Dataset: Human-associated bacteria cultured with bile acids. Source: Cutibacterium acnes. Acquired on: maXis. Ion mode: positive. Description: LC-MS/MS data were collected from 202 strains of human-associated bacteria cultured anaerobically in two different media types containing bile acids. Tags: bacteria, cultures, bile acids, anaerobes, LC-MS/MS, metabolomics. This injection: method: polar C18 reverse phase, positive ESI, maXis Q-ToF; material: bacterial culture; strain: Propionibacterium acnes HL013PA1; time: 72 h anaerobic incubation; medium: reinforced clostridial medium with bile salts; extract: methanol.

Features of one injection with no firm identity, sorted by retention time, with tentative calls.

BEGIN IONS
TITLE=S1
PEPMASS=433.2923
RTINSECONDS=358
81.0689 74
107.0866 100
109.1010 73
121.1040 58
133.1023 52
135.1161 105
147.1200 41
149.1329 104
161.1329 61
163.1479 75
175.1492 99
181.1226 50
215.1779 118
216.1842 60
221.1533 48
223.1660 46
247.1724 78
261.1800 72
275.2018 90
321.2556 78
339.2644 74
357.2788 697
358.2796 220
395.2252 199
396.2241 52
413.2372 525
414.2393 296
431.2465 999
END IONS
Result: The ion is C24H42NaO5+. Another ion of the same compound would help confirm this. Some main peaks are unassigned, so the spectrum may be mixed.

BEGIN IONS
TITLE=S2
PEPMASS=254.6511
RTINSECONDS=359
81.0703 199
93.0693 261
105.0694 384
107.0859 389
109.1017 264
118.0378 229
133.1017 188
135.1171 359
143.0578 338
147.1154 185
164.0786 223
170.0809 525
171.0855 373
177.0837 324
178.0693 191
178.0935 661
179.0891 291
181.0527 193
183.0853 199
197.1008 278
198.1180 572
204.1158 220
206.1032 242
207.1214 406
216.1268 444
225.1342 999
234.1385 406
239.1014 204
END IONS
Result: No confident formula. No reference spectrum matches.

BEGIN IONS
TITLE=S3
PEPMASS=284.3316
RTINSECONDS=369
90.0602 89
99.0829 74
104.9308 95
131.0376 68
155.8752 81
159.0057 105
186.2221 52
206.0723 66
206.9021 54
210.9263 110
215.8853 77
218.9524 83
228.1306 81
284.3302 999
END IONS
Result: Ion formula probably C19H42N+. This scan alone may not settle the call.

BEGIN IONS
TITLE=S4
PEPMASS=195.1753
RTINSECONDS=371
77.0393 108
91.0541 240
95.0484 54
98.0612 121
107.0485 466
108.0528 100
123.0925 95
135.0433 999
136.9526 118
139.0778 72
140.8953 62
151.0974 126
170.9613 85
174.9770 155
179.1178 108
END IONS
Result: The ion is C13H23O+. This scan alone may not settle the call. Some main peaks are unassigned, so the spectrum may be mixed.

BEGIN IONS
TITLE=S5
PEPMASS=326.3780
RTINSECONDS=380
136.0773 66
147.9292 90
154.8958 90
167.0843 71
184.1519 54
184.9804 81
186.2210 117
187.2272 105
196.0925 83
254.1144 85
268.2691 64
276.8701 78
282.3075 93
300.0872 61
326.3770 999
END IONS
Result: The ion is C22H48N+.

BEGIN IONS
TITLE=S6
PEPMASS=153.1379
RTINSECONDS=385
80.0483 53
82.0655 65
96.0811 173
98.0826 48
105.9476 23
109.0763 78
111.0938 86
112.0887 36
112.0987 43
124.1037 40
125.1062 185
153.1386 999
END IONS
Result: The ion is C9H17N2+. This scan alone may not settle the call.

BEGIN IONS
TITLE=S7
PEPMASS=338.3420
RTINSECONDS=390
79.0539 252 C6H7+
81.0694 444 C6H9+
83.0855 735 C6H11+
85.1015 194 C6H13+
93.0702 627 C7H9+
95.0852 652 C7H11+
97.0654 510 C6H9O+
97.1012 999 C7H13+
100.0753 419 C5H10NO+
107.0846 531 C8H11+
109.1014 535 C8H13+
111.0806 302 C7H11O+
111.1171 402 C8H15+
114.0906 356 C6H12NO+
121.1013 682 C9H13+
123.1159 174 C9H15+
125.0967 222 C8H13O+
128.1087 197
135.1169 821 C10H15+
137.1327 174 C10H17+
139.1113 173 C9H15O+
149.1349 263
156.1386 169 C9H18NO+
163.1486 183 C12H19+
296.3310 185 C20H42N+
303.3044 262 C22H39+
321.3142 300 C22H41O+
338.3429 519 precursor
END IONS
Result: Ion C22H44NO+, likely [M+H]+ of C22H43NO; structure open. Likely class: Fatty Acyls. Confidence 0.97.

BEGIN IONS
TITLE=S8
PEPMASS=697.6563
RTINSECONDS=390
90.9748 57
128.9528 61
184.8935 78
186.9588 63
218.9227 59
227.9525 68
268.0651 70
295.8632 47
304.1487 93
337.2757 70
354.2187 87
359.1385 44
360.3261 999 C24H42NO+
360.8780 59
361.3310 354
362.1512 38
420.1865 53
429.1547 99
437.2830 68
482.8290 68
530.8710 68
556.7811 70
563.2106 47
567.9132 44
577.1904 59
633.3115 49
663.4757 45
694.4651 70
END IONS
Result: The ion is C44H86N2NaO2+. This scan alone may not settle the call. Confidence 0.92.

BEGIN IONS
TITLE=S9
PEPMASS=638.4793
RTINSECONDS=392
158.9646 146
177.0476 60
184.8880 59
207.0594 65
216.9267 60
226.9522 59
227.8739 52
257.1855 59
280.2342 57
284.1393 60 C14H23NO3P+
290.1606 80
301.1393 999 C11H26O7P+
302.1472 239
302.2589 80
306.9220 54
312.9296 55
323.9457 59
329.1643 132
360.3232 52
363.1908 57
367.2054 55
376.1461 52
390.8619 54
492.3246 83
499.2796 72
558.3466 83
635.4299 192
636.4494 192
END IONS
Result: Ion formula probably C33H69NO8P+. This scan alone may not settle the call. Confidence 0.72.

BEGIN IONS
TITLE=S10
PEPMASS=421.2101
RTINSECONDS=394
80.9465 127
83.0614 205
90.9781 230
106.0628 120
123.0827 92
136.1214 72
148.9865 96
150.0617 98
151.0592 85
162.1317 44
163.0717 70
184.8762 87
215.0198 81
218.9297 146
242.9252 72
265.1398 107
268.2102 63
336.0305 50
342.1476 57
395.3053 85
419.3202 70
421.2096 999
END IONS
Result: Ion formula probably C23H30N2NaO4+. This scan alone may not settle the call.

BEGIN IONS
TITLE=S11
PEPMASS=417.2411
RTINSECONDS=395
90.9661 59
95.0845 90
106.0654 362 C7H8N+
119.0837 215
129.0598 72
132.0474 250
150.0553 999 C8H8NO2+
151.0591 236
184.8883 46
206.1221 97
207.1115 63
211.0509 82 C12H7N2O2+
229.2039 80
259.1374 57
277.2178 48 C18H29O2+
305.1182 53
315.1997 78
351.0790 59
377.2069 84 C20H29N2O5+
396.3344 48
415.2744 80
415.3007 114
END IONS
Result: Ion formula probably C23H33N2O5+. This scan alone may not settle the call. Confidence 0.77.

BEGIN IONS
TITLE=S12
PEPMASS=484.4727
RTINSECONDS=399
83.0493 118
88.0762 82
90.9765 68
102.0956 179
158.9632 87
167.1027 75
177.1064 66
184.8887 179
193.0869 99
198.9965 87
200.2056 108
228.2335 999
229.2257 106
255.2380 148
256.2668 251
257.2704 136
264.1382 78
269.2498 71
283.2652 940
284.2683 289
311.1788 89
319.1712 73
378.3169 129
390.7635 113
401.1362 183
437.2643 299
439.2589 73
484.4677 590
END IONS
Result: Fragments with one fitting formula: 88.0762 C4H10NO+, 83.0493 C5H7O+. No confident formula. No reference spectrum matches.

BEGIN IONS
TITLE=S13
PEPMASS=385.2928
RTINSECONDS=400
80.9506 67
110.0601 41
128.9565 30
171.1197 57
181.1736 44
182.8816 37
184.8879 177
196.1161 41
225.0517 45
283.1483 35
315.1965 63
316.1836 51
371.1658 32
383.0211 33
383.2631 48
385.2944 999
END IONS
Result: Likely siloxane background ion. This scan alone may not settle the call. Confidence 0.89.

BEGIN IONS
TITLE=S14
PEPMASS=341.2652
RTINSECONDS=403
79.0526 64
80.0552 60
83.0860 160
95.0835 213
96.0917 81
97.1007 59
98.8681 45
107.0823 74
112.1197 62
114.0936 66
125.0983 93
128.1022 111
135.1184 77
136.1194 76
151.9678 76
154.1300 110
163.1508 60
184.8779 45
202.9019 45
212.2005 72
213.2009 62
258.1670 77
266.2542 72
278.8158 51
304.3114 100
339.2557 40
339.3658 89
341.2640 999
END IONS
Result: Fragments with one fitting formula: 97.1007 C7H13+, 83.0860 C6H11+. No confident formula. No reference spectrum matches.

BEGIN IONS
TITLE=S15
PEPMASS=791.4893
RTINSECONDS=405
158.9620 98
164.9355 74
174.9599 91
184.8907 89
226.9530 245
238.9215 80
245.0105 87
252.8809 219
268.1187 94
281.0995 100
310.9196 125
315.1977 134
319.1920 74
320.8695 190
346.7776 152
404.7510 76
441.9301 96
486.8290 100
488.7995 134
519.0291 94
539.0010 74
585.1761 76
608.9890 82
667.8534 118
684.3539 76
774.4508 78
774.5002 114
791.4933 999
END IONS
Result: No confident formula. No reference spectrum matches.

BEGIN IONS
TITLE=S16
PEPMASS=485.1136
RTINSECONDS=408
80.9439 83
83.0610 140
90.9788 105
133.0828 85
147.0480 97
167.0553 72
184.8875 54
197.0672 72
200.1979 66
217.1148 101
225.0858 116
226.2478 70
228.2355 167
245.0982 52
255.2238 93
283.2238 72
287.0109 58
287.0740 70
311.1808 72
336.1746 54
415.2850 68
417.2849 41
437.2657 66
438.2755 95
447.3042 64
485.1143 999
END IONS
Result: Ion formula probably C23H21F3N2NaO3S+. Another ion of the same compound would help confirm this.

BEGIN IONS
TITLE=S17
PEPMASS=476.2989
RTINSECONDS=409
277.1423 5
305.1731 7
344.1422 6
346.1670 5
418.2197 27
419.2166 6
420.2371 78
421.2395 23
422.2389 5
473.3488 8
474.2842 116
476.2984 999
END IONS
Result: Ion formula probably C25H43NNaO6+. This scan alone may not settle the call.

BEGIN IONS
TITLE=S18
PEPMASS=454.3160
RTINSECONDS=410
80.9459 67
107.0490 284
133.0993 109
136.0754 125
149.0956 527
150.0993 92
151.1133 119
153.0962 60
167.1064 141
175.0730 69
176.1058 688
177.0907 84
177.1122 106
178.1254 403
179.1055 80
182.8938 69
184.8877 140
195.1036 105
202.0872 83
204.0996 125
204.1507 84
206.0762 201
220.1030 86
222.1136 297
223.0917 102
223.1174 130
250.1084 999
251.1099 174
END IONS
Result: Ion formula probably C25H44NO6+. Another ion of the same compound would help confirm this.

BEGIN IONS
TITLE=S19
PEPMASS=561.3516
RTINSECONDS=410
109.0221 30
148.1090 27 C8H15NNa+
184.8901 38
199.0202 25 C6H8NaO6+
209.0769 23 C6H13N2O6+
234.1415 25 C18H18+•
236.1285 56 C13H18NO3+
281.2911 22
287.1036 35
353.3029 21
363.1539 50 C16H24N2NaO6+
389.2478 85 C27H33O2+
390.2264 38
392.3284 24 C26H43NNa+
416.8459 22
417.2344 55 C21H34N2NaO5+
418.2174 26 C21H33NNaO6+
461.3092 23 C25H44NNaO5+•
473.3192 23
487.2869 28
491.3190 25 C26H46NNaO6+•
501.3690 33
505.2887 146 C25H42N2NaO7+
506.2880 95
515.1959 22
532.3331 23
559.3943 62
561.3508 999 precursor
END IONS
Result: [M+Na]+ of C29H50N2O7; a weak lead is CCCCCCCCCCCCCCCC(=O)NC(CCC(=O)ON1C(=O)CCC1=O)C(=O)OC(C)(C)C or something close to it. Confidence 0.68.
Candidates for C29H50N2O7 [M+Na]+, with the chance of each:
  CCCCCCCCCCCCCCCC(=O)NC(CCC(=O)ON1C(=O)CCC1=O)C(=O)OC(C)(C)C: 68%
  other: 32%
